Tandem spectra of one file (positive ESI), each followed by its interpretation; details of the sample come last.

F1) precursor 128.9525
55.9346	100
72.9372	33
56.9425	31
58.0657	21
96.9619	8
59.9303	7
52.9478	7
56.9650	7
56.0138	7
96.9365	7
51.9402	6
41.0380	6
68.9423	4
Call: Likely inorganic or metal-containing ion. (p = 0.80).

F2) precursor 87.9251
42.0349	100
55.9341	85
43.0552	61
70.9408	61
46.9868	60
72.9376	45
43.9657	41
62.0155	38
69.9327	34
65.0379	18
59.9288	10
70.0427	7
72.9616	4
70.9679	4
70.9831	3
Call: Likely inorganic or metal-containing ion. (p = 0.80).

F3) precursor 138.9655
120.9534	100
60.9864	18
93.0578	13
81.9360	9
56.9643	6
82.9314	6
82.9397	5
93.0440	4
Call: Likely inorganic or metal-containing ion. (p = 0.80).

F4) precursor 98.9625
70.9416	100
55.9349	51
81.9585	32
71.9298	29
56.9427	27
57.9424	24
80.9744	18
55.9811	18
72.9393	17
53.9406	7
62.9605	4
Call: Likely inorganic or metal-containing ion. (p = 0.80).

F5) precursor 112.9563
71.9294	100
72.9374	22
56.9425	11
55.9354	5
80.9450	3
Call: Likely inorganic or metal-containing ion. (p = 0.80).

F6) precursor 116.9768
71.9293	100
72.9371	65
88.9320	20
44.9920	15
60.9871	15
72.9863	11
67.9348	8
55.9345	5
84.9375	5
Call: Likely inorganic or metal-containing ion. (p = 0.80).

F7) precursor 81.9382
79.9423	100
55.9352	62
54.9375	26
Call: Likely inorganic or metal-containing ion. (p = 0.80).

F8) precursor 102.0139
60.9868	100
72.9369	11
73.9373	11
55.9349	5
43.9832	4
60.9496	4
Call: Likely inorganic or metal-containing ion. (p = 0.80).

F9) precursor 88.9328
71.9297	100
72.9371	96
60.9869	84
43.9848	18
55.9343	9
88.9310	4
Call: Likely inorganic or metal-containing ion. (p = 0.80).

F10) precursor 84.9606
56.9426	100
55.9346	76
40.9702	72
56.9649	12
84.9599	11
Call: Likely inorganic or metal-containing ion. (p = 0.80).

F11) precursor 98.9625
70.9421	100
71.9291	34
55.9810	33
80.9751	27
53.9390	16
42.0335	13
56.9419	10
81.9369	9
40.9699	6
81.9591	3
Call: Likely inorganic or metal-containing ion. (p = 0.80).

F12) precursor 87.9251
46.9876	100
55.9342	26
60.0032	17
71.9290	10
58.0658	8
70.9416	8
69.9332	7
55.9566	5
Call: Likely inorganic or metal-containing ion. (p = 0.80).

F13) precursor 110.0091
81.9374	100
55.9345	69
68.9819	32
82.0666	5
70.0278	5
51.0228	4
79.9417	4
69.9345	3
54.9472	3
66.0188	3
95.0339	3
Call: Likely inorganic or metal-containing ion. (p = 0.80).

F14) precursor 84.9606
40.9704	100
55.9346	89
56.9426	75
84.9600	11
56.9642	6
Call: Likely inorganic or metal-containing ion. (p = 0.80).

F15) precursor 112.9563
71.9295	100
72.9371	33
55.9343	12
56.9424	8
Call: Likely inorganic or metal-containing ion. (p = 0.80).

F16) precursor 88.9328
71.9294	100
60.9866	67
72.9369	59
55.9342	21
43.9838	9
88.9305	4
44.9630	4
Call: Likely inorganic or metal-containing ion. (p = 0.80).

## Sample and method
Sample origin: Homo sapiens
MS platform: 6545 Q-TOF LC/MS
Dose: 25 uL injection
Study: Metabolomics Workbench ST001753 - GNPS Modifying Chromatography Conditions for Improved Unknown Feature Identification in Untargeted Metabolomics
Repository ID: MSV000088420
